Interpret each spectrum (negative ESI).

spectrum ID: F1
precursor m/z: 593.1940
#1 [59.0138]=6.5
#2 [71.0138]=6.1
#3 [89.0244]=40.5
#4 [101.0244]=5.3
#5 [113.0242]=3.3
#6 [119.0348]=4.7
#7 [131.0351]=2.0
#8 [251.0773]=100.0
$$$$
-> Small ions: 101.0244 C4H5O3-, 89.0244 C3H5O3-, 71.0138 C3H3O2-, 59.0138 C2H3O2-. Often a marker: 89.0244 (lactate); isomers are possible. Energy setting: 27.5.

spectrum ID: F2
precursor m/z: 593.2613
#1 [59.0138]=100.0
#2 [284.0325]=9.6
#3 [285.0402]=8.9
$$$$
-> Tentative formulas, best first: C30H41O12- (score 0.56, explains 100%); C31H45O7S2- (score 0.09, explains 100%). The first would be C30H42O12 as [M-H]-. If C30H41O12-: main product ions: 285.0402 C15H9O6-, 59.0138 C2H3O2-. Energy setting: 27.5.

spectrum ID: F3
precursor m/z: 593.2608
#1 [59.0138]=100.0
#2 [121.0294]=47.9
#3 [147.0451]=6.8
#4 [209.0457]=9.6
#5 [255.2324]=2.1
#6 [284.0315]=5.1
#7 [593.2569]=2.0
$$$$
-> Ion formula probably C30H41O12-. Confidence 0.73. Energy setting: 27.5.
Fragment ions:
59.0138: C2H3O2-
121.0294: C7H5O2-
147.0451: C9H7O2-
209.0457: C10H9O5-
593.2569: C30H41O12- (precursor)

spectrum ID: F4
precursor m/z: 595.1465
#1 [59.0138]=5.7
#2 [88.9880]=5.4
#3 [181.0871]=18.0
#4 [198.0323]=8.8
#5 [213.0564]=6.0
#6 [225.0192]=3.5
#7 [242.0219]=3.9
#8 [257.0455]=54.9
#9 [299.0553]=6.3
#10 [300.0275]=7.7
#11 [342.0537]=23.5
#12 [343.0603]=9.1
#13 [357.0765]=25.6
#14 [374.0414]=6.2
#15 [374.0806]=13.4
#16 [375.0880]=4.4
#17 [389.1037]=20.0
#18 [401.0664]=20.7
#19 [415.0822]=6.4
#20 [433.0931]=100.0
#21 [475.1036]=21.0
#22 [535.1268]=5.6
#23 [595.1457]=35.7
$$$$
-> Likely formula C30H28O13 ([M-H]-, ion C30H27O13-). Confidence 0.87. Energy setting: 27.5.
Fragment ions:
59.0138: C2H3O2-
88.9880: C2HO4-
181.0871: C10H13O3-
213.0564: C13H9O3-
257.0455: C14H9O5-
357.0765: C22H13O5-
374.0806: C22H14O6-•
375.0880: C22H15O6-
389.1037: C23H17O6-
401.0664: C23H13O7-
415.0822: C24H15O7-
433.0931: C24H17O8-
475.1036: C26H19O9-
595.1457: C30H27O13- (precursor)

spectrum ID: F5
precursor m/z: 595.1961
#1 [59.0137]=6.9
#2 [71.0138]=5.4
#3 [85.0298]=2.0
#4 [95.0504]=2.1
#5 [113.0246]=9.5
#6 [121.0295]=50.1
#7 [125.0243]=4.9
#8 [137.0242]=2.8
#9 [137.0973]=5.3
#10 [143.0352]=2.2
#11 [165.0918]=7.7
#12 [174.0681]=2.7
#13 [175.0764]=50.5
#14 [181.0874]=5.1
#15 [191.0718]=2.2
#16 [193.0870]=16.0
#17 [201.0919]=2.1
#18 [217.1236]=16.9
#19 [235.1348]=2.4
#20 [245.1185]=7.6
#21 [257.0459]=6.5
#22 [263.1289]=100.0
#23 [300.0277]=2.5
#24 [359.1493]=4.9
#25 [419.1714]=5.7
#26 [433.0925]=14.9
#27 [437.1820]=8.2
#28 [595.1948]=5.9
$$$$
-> Tentative formulas, best first: C35H31O9- (score 0.24, explains 98%). Small ions: 137.0973 C9H13O-, 113.0246 C5H5O3-, 71.0138 C3H3O2-, 59.0137 C2H3O2-. Energy setting: 27.5.

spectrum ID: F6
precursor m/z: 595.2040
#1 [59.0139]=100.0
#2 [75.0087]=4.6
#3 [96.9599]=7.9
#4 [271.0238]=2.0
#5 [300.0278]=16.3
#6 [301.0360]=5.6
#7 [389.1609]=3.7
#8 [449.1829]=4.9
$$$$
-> Ion formula probably C28H35O14-. Confidence 0.81. Energy setting: 27.5.
Fragment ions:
59.0139: C2H3O2-
75.0087: C2H3O3-
300.0278: C15H8O7-•
301.0360: C15H9O7-
449.1829: C23H29O9-

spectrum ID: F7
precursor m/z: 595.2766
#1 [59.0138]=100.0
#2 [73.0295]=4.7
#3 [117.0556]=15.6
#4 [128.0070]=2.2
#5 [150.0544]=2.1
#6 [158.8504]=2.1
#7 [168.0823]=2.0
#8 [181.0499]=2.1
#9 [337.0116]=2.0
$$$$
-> Ion formula probably C30H43O12-. Confidence 0.73. Energy setting: 27.5.
Fragment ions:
59.0138: C2H3O2-
73.0295: C3H5O2-
117.0556: C5H9O3-

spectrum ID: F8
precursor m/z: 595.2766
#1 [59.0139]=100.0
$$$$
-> Ion formula probably C30H43O12-. Confidence 0.73. Energy setting: 27.5.
Fragment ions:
59.0139: C2H3O2-

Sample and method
Study organism: Taxus wallichiana var. chinensis
MS platform: Q Exactive
Study: Reference metabolome of Taxus wallichiana var. chinensis, several tissues, redundant spectra removed
